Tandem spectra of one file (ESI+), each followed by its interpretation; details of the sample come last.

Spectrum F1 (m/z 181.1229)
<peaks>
  101.003	10
  105.072	9
  107.085	16 "C8H11+ loss of C3H6O2"
  116.060	4
  120.097	4
  121.101	6 "C9H13+ loss of C2H4O2"
  123.078	5
  134.072	3 "C9H10O+•"
  135.078	5
  135.117	23 "C10H15+ loss of CH2O2"
  136.119	7
  139.075	6 "C8H11O2+ loss of C3H6"
  141.962	4
  145.102	14 "C11H13+ loss of 2 H2O"
  153.128	3
  163.112	23 "C11H15O+ loss of H2O"
  164.117	6
  181.123	100 "C11H17O2+ precursor"
</peaks>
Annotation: Likely Dihydroactinidiolide, CC1(C)CCCC2(C)OC(=O)C=C12 (C11H16O2, [M+H]+). tR 194 s.
Candidates for C11H16O2 [M+H]+, with the chance of each: Dihydroactinidiolide, CC1(C)CCCC2(C)OC(=O)C=C12 72%; 3,6,6-trimethyl-4,5,7,7a-tetrahydro-1-benzofuran-2-one, CC1=C2CCC(C)(C)CC2OC1=O 6%; 3,4-dimethyl-1-oxaspiro[4.5]dec-3-en-2-one, CC1=C(C)C2(CCCCC2)OC1=O 5%; something else 17%

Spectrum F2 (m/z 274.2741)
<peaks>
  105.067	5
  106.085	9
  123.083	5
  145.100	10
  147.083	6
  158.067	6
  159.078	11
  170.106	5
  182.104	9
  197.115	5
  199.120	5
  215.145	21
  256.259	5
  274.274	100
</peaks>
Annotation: Ion formula probably C16H36NO2+. tR 198 s.

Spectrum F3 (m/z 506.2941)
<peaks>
  97.026	2
  107.084	3
  109.101	3 "C8H13+"
  119.088	2 "C6H15S+"
  121.101	2 "C9H13+"
  129.053	2
  132.091	3
  140.052	3
  141.057	2
  145.100	5
  148.109	2
  149.129	2
  152.052	3 "C8H10NS+"
  159.115	4
  161.131	2
  166.070	3 "C5H12NO5+"
  172.123	2
  181.090	2
  340.208	2 "C22H30NS+ loss of C6H14O5"
  342.226	5
  343.233	2
  344.229	2
  360.236	35 "C22H34NOS+ loss of C6H10O4"
  361.239	14
  362.241	4
  374.238	2
  378.134	3 "C19H24NO5S+ loss of C9H20"
  506.294	100 "C28H44NO5S+ precursor"
</peaks>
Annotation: Ion formula probably C28H44NO5S+. This scan alone may not settle the call. tR 199 s.

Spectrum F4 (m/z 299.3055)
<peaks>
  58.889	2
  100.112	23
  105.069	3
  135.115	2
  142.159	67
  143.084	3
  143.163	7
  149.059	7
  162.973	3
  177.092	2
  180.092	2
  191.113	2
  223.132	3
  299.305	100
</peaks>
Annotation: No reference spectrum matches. Candidate ion formulas, none certain: C18H39N2O+ (45% of fragment height). If right, neutral C18H38N2O, [M+H]+. Under C18H39N2O+: main product ions: 142.159 C9H20N+, 105.069 C8H9+, 100.112 C6H14N+. tR 202 s.

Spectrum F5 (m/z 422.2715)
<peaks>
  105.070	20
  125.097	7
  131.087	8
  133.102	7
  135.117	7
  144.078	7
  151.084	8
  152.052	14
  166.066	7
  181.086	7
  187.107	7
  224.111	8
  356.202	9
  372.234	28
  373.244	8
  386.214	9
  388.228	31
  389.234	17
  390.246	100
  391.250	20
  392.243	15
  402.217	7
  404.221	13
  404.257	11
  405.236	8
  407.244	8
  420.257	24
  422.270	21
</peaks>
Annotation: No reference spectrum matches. No confident formula. Neutral losses: CH4O to 390.246. Small ions: 135.117 C10H15+, 133.102 C10H13+, 125.097 C8H13O+, 105.070 C8H9+. tR 204 s.

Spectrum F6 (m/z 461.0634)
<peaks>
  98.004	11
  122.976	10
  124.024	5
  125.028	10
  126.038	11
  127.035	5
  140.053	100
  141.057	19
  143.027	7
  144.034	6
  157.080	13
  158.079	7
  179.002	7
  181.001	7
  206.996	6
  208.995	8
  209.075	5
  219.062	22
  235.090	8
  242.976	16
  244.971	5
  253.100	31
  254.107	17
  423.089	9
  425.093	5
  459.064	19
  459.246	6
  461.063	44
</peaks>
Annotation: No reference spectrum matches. Candidate ion formulas, none certain: C18H16F3N2O7S+ (86% of fragment height). tR 205 s.

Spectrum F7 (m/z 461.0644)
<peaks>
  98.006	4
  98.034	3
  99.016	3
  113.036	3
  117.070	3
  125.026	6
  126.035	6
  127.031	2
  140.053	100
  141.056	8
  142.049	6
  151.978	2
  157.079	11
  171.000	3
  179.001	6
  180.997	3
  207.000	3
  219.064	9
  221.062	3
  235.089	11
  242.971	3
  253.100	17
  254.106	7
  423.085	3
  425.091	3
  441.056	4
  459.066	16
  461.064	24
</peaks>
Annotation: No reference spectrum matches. Candidate ion formulas, none certain: C17H15F2N2O11+ (80% of fragment height). tR 208 s.

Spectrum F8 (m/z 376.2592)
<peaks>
  134.075	8
  140.049	4
  189.089	4 "C10H11N3O+•"
  191.118	5 "C11H15N2O+ loss of C10H19NO2"
  208.146	5 "C13H20O2+•"
  209.127	11 "C11H17N2O2+ loss of C10H17NO"
  210.126	9 "C12H18O3+•"
  218.131	10 "C14H18O2+•"
  275.179	11
  276.177	6
  292.204	17
  293.184	5 "C16H25N2O3+ loss of C5H9N"
  302.189	11 "C19H26O3+•"
  343.227	4 "C20H29N3O2+•"
  374.240	8
  376.258	100 "C21H34N3O3+ precursor"
</peaks>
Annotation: The ion is C21H34N3O3+. Likely class: Benzene and substituted derivatives. tR 220 s.

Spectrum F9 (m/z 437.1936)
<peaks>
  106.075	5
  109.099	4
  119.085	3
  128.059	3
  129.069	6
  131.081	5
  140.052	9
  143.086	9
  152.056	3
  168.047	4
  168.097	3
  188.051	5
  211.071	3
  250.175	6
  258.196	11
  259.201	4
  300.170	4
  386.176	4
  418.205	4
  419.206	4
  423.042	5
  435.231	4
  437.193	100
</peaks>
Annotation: Ion formula probably C24H30NaO6+. This scan alone may not settle the call. tR 229 s.

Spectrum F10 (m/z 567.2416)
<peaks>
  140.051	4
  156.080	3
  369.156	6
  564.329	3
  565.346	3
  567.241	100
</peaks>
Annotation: Ion formula probably C26H40NaO12+. Another ion of the same compound would help confirm this. tR 232 s.

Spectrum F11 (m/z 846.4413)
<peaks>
  107.086	2
  111.043	3
  119.086	55 "C9H11+"
  120.089	5
  129.056	3
  133.063	3
  135.081	29 "C9H11O+"
  136.083	5
  140.053	4
  147.065	3
  183.060	2
  281.137	16 "C15H21O5+"
  415.212	79 "C24H31O6+"
  416.216	20
  417.219	4
  427.059	2
  429.066	6
  432.238	42 "C24H34NO6+"
  433.246	10 "C24H35NO6+•"
  434.188	3
  437.193	100 "C26H29O6+"
  438.198	3
</peaks>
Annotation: Ion formula probably C48H64NO12+. Another ion of the same compound would help confirm this. tR 232 s.

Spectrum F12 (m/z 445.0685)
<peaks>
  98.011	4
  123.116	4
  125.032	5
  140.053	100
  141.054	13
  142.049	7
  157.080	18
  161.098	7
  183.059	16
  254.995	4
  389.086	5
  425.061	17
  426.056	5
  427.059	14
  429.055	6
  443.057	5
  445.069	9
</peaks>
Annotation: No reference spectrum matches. Candidate ion formulas, none certain: C18H16F3N2O6S+ (83% of fragment height); C17H18FN2O9S+ (84% of fragment height). Neutral losses: H2O to 427.059, HF to 425.061. tR 234 s.

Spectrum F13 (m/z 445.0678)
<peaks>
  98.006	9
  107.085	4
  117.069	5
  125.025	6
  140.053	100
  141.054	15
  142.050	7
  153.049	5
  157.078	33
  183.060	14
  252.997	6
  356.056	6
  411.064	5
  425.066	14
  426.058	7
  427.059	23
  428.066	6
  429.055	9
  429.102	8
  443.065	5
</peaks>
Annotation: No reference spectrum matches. Candidate ion formulas, none certain: C18H16F3N2O6S+ (78% of fragment height). Neutral losses: H2O to 427.059. Small ions: 142.050 C6H8NO3+. tR 235 s.

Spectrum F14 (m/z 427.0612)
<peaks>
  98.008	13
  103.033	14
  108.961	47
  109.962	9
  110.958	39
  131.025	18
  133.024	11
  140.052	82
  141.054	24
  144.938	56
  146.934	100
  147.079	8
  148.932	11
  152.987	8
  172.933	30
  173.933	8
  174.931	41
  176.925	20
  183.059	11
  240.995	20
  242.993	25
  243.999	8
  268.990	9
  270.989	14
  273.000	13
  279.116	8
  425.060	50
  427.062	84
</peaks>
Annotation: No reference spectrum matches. No confident formula. tR 236 s.

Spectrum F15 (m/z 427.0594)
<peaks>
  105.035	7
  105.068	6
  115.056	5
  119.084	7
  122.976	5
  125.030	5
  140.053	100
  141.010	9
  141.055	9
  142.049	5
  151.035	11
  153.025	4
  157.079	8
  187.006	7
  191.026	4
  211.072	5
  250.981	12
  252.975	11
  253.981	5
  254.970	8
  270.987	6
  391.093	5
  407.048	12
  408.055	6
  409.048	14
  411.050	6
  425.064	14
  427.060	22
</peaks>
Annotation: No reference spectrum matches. Candidate ion formulas, none certain: C18H14F3N2O5S+ (79% of fragment height). Neutral losses: H2O to 409.048. Small ions: 142.049 C6H8NO3+. tR 267 s.

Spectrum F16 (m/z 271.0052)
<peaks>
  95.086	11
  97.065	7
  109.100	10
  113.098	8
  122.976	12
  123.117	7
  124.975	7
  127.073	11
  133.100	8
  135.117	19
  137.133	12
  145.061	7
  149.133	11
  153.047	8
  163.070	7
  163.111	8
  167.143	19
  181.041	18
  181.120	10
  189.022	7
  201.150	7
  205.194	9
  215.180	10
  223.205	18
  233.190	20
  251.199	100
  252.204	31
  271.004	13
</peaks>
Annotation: Ion formula probably C10H14Cl3O2+. This scan alone may not settle the call. Some main peaks are unassigned, so the spectrum may be mixed. tR 284 s.

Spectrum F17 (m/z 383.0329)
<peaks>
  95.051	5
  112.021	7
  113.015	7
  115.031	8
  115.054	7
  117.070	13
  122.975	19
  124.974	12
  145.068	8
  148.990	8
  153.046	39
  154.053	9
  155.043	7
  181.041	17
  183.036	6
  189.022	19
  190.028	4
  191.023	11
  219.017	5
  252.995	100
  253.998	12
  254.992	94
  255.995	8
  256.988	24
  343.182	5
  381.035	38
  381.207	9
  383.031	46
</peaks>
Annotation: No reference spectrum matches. No confident formula. Small ions: 117.070 C9H9+, 115.054 C9H7+. tR 292 s.

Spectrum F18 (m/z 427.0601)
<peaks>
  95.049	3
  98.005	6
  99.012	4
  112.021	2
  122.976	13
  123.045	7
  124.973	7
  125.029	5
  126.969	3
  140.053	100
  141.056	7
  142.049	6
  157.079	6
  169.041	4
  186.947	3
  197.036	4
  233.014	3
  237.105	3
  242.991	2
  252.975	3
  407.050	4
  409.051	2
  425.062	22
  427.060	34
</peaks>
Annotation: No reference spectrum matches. No confident formula. Small ions: 142.049 C6H8NO3+, 123.045 C7H7O2+. tR 295 s.

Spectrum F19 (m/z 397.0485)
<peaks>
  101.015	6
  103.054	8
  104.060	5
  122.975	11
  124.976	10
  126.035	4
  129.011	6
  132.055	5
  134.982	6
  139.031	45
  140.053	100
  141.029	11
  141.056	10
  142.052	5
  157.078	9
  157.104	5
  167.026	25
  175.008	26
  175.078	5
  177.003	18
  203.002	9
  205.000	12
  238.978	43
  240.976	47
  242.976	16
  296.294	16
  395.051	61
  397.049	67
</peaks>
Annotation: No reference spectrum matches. No confident formula. Small ions: 141.029 C5H5N2O3+, 103.054 C8H7+. tR 314 s.

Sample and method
Organism: Cyanobacteria
Mass spectrometer: maXis
Project: Cyanobacteria Plate 32 33 34
